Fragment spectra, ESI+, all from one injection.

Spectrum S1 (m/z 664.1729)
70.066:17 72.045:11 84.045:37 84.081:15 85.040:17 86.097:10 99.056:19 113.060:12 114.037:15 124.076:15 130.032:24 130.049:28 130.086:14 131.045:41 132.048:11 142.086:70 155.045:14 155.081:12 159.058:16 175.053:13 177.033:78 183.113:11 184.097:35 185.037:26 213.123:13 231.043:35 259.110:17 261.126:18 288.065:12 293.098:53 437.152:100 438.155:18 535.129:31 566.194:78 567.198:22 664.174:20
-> Neutral losses: C5H7NO3 to 535.129. By mass alone: 155.045 C6H7N2O3+, 130.049 C5H8NO3+, 113.060 C6H9O2+, 99.056 C4H7N2O+, 86.097 C5H12N+, 85.040 C3H5N2O+, 84.081 C5H10N+, 84.045 C4H6NO+, 72.045 C3H6NO+, 70.066 C4H8N+. Often a marker: 84.045 (glutamate or glutamine fragment), 70.066 (proline immonium); isomers are possible. No formula scored well. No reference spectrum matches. Retention time: 63 s.

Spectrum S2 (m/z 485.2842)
56.050:8[C3H6N+] 60.045:10[C2H6NO+] 70.066:100[C4H8N+] 71.037:5 72.081:14[C4H10N+] 74.061:4 83.061:3 84.045:20[C4H6NO+] 84.081:64[C5H10N+] 85.029:2 86.097:15[C5H12N+] 95.060:3 98.060:3 101.072:2 102.055:5[C4H8NO2+] 110.072:28 112.087:3 115.087:5[C5H11N2O+] 116.071:5[C5H10NO2+] 120.081:5[C8H10N+] 126.055:4[C6H8NO2+] 126.091:4[C7H12NO+] 129.102:24[C6H13N2O+] 130.050:3 130.086:2 136.076:4[C8H10NO+] 147.076:2 147.113:3 158.093:3 175.119:4 181.098:2 187.106:2 195.063:27[C8H12NaO4+] 244.129:3 254.135:36 428.209:3
-> Best ion formula, uncertain: C22H42N2NaO8+. This ion alone may not settle the call. Retention time: 63 s.

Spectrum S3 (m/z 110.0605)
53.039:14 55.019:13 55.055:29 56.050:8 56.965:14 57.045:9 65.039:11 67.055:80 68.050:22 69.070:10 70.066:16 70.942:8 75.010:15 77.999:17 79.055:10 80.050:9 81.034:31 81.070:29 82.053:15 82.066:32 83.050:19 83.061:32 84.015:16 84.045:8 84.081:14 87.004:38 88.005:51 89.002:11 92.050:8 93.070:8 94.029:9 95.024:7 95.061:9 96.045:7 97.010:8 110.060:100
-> Composition C6H8NO+; not identified further. This ion alone may not settle the call. Retention time: 62 s.

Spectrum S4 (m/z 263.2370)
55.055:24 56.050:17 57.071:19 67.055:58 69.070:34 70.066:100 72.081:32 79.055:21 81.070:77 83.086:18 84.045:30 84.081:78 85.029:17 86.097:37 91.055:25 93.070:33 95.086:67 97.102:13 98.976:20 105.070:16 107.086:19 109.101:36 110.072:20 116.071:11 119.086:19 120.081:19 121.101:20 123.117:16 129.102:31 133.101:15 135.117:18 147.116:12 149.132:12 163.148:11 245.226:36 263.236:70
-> Neutral losses: H2O to 245.226. By mass alone: 163.148 C12H19+, 149.132 C11H17+, 147.116 C11H15+, 135.117 C10H15+, 133.101 C10H13+, 123.117 C9H15+, 121.101 C9H13+, 119.086 C9H11+, 109.101 C8H13+, 107.086 C8H11+, 105.070 C8H9+, 97.102 C7H13+, 95.086 C7H11+, 93.070 C7H9+, 91.055 C7H7+, 83.086 C6H11+, 81.070 C6H9+, 79.055 C6H7+, 69.070 C5H9+, 67.055 C5H7+, 57.071 C4H9+, 56.050 C3H6N+, 55.055 C4H7+. Often a marker: 91.055 (benzyl or tropylium); isomers are possible. No formula scored well. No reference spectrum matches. Retention time: 67 s.

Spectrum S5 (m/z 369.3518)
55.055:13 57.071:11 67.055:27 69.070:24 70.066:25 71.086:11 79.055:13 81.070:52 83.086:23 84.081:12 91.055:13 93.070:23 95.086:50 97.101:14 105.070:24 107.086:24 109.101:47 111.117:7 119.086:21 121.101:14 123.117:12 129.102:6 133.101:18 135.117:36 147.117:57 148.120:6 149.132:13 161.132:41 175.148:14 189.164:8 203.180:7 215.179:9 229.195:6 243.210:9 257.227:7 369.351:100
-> By mass alone: 161.132 C12H17+, 149.132 C11H17+, 147.117 C11H15+, 135.117 C10H15+, 133.101 C10H13+, 123.117 C9H15+, 121.101 C9H13+, 119.086 C9H11+, 111.117 C8H15+, 109.101 C8H13+, 107.086 C8H11+, 105.070 C8H9+, 97.101 C7H13+, 95.086 C7H11+, 93.070 C7H9+, 91.055 C7H7+, 84.081 C5H10N+, 83.086 C6H11+, 81.070 C6H9+, 79.055 C6H7+, 71.086 C5H11+, 70.066 C4H8N+, 69.070 C5H9+, 67.055 C5H7+, 57.071 C4H9+, 55.055 C4H7+. Often a marker: 91.055 (benzyl or tropylium), 84.081 (lysine or pipecolate immonium), 70.066 (proline immonium); isomers are possible. No formula scored well. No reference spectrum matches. Retention time: 64 s.

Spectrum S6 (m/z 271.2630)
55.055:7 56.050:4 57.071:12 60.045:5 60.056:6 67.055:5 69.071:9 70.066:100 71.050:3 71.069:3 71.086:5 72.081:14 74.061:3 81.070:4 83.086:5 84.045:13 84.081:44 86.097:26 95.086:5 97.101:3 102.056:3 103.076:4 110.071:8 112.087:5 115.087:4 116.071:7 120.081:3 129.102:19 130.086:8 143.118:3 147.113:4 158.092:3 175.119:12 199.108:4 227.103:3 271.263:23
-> By mass alone: 70.066 C4H8N+, 69.071 C5H9+, 57.071 C4H9+, 55.055 C4H7+. Often a marker: 70.066 (proline immonium); isomers are possible. No formula scored well. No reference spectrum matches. Retention time: 64 s.

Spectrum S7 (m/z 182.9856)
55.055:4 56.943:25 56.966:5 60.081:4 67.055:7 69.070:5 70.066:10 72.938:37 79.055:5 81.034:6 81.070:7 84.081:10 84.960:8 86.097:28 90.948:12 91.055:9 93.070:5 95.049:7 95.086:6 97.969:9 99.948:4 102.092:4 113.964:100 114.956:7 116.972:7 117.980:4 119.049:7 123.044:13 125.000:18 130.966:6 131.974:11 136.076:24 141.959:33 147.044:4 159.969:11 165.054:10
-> Reads as iron adduct ion (FeC5H7N2O2+). Retention time: 63 s.

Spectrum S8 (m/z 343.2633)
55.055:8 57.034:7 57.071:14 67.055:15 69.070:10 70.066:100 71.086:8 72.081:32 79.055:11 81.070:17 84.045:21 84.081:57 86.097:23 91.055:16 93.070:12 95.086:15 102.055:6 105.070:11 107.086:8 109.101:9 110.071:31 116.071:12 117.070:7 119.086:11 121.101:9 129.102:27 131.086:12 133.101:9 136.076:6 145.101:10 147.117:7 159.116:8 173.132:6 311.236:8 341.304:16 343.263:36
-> By mass alone: 173.132 C13H17+, 159.116 C12H15+, 147.117 C11H15+, 145.101 C11H13+, 133.101 C10H13+, 131.086 C10H11+, 121.101 C9H13+, 119.086 C9H11+, 117.070 C9H9+, 116.071 C5H10NO2+, 110.071 C5H8N3+, 109.101 C8H13+, 107.086 C8H11+, 105.070 C8H9+, 102.055 C4H8NO2+, 95.086 C7H11+, 93.070 C7H9+, 91.055 C7H7+, 86.097 C5H12N+, 84.081 C5H10N+, 84.045 C4H6NO+, 81.070 C6H9+, 79.055 C6H7+, 72.081 C4H10N+, 71.086 C5H11+, 70.066 C4H8N+, 69.070 C5H9+, 67.055 C5H7+, 57.071 C4H9+, 57.034 C3H5O+, 55.055 C4H7+. Often a marker: 110.071 (histidine immonium), 91.055 (benzyl or tropylium), 86.097 (leucine or isoleucine immonium); isomers are possible. No formula scored well. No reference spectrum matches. Retention time: 62 s.

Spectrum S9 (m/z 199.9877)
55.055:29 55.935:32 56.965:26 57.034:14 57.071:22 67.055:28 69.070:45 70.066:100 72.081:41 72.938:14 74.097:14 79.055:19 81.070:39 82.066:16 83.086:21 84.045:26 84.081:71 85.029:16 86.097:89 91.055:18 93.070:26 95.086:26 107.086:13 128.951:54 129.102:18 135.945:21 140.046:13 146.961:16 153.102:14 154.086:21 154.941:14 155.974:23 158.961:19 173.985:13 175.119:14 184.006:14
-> Reads as inorganic or metal-containing ion. This scan alone may not settle the call. Retention time: 67 s.

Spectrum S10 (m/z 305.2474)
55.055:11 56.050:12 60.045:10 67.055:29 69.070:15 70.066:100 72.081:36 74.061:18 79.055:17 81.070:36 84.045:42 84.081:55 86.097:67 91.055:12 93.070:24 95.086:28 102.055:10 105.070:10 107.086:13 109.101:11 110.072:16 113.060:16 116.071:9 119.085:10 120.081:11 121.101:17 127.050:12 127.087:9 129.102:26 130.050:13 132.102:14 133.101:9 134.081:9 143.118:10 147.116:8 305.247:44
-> By mass alone: 147.116 C11H15+, 133.101 C10H13+, 121.101 C9H13+, 119.085 C9H11+, 109.101 C8H13+, 107.086 C8H11+, 105.070 C8H9+, 102.055 C4H8NO2+, 95.086 C7H11+, 93.070 C7H9+, 91.055 C7H7+, 86.097 C5H12N+, 84.081 C5H10N+, 84.045 C4H6NO+, 81.070 C6H9+, 79.055 C6H7+, 74.061 C3H8NO+, 72.081 C4H10N+, 70.066 C4H8N+, 69.070 C5H9+, 67.055 C5H7+, 60.045 C2H6NO+, 56.050 C3H6N+, 55.055 C4H7+. Often a marker: 86.097 (leucine or isoleucine immonium), 84.081 (lysine or pipecolate immonium), 84.045 (glutamate or glutamine fragment); isomers are possible. No formula scored well. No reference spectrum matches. Retention time: 64 s.

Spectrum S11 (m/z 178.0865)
55.935:6 56.965:19 60.045:3 67.055:5[C5H7+] 70.066:8[C4H8N+] 79.055:4[C6H7+ (C4H5NO2 lost)] 81.070:6[C6H9+ (C4H3NO2 lost)] 84.081:9 84.960:3 86.097:4 91.055:6[C7H7+ (C3H5NO2 lost)] 93.070:4[C7H9+ (C3H3NO2 lost)] 95.086:6[C7H11+ (C3HNO2 lost)] 98.976:3 100.991:3 105.070:6[C8H9+ (C2H3NO2 lost)] 112.991:4 115.054:8[C9H7+ (CH5NO2 lost)] 117.058:4 119.049:3 120.081:12[C8H10N+ (C2H2O2 lost)] 121.101:3 128.951:11 131.002:20 132.081:12[C9H10N+ (CH2O2 lost)] 133.065:3 134.060:4[C8H8NO+ (C2H4O lost)] 135.945:4 136.931:9 146.060:9[C9H8NO+ (CH4O lost)] 149.012:22 154.942:11 160.076:100[C10H10NO+ (H2O lost)] 161.079:9 172.952:9 178.086:19[precursor]
-> Likely 5-Hydroxytryptophol, OCCc1c[nH]c2ccc(O)cc12 (C10H11NO2, [M+H]+). Retention time: 66 s.
Candidates for C10H11NO2 [M+H]+, with the chance of each: 5-Hydroxytryptophol, OCCc1c[nH]c2ccc(O)cc12 86% | none of these 14%

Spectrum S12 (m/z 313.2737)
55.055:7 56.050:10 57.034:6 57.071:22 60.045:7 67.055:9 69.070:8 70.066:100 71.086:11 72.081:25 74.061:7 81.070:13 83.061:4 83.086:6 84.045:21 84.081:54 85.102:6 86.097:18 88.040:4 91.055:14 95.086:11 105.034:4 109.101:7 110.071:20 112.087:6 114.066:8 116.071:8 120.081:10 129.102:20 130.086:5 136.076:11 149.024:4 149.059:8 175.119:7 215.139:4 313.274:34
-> By mass alone: 112.087 C5H10N3+, 110.071 C5H8N3+, 109.101 C8H13+, 95.086 C7H11+, 91.055 C7H7+, 86.097 C5H12N+, 85.102 C6H13+, 84.081 C5H10N+, 84.045 C4H6NO+, 83.086 C6H11+, 81.070 C6H9+, 74.061 C3H8NO+, 72.081 C4H10N+, 71.086 C5H11+, 70.066 C4H8N+, 69.070 C5H9+, 67.055 C5H7+, 60.045 C2H6NO+, 57.071 C4H9+, 57.034 C3H5O+, 56.050 C3H6N+, 55.055 C4H7+. Often a marker: 110.071 (histidine immonium), 86.097 (leucine or isoleucine immonium), 84.081 (lysine or pipecolate immonium); isomers are possible. No formula scored well. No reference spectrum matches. Retention time: 64 s.

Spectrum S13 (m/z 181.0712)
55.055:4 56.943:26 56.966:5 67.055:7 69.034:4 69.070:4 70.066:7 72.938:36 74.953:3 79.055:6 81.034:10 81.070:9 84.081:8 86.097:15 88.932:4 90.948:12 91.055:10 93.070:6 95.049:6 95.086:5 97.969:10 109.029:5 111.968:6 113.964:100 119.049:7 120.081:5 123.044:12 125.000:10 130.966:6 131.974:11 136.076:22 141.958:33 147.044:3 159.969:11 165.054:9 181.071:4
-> Best ion formula, uncertain: C7H9N4O2+. This spectrum alone may not be enough to confirm it. Much of the strong signal is not assigned to this ion. Retention time: 65 s.

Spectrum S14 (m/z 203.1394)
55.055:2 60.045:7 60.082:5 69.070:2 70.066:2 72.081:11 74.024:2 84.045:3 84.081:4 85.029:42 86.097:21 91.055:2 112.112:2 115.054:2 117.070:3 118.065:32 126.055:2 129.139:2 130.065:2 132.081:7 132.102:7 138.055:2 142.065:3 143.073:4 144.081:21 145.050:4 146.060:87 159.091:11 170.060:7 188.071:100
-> Best ion formula, uncertain: C9H19N2O3+. Much of the strong signal is not assigned to this ion. Retention time: 63 s.

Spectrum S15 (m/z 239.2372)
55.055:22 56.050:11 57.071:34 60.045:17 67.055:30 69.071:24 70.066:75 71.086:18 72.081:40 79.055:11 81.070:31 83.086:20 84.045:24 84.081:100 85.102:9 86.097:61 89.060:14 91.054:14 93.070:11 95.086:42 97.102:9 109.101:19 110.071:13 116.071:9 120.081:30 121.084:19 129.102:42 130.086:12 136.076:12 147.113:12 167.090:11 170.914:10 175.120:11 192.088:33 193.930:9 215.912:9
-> By mass alone: 109.101 C8H13+, 97.102 C7H13+, 95.086 C7H11+, 85.102 C6H13+, 83.086 C6H11+, 81.070 C6H9+, 71.086 C5H11+, 69.071 C5H9+, 67.055 C5H7+, 57.071 C4H9+, 55.055 C4H7+. No formula scored well. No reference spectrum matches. Retention time: 62 s.

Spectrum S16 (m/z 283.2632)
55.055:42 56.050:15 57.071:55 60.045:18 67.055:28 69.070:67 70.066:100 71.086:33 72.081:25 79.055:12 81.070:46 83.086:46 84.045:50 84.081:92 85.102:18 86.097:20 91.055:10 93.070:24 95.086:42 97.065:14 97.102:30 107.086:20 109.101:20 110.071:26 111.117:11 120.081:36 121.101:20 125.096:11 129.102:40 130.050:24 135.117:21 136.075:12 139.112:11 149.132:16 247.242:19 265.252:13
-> Neutral losses: H2O to 265.252, 2 H2O to 247.242. By mass alone: 111.117 C8H15+, 109.101 C8H13+, 97.102 C7H13+, 97.065 C6H9O+, 95.086 C7H11+, 85.102 C6H13+, 83.086 C6H11+, 81.070 C6H9+, 79.055 C6H7+, 72.081 C4H10N+, 71.086 C5H11+, 70.066 C4H8N+, 69.070 C5H9+, 67.055 C5H7+, 60.045 C2H6NO+, 57.071 C4H9+, 56.050 C3H6N+, 55.055 C4H7+. Often a marker: 70.066 (proline immonium); isomers are possible. No formula scored well. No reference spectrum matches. Retention time: 66 s.

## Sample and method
Organism: Mus musculus
Mass spectrometer: Q Exactive Plus
Run details: intestine segment position: A; time: 10 days of treatment; material: large intestine tissue; treatment: carnitine; health: acute Chagas disease (T. cruzi infected)
Dataset: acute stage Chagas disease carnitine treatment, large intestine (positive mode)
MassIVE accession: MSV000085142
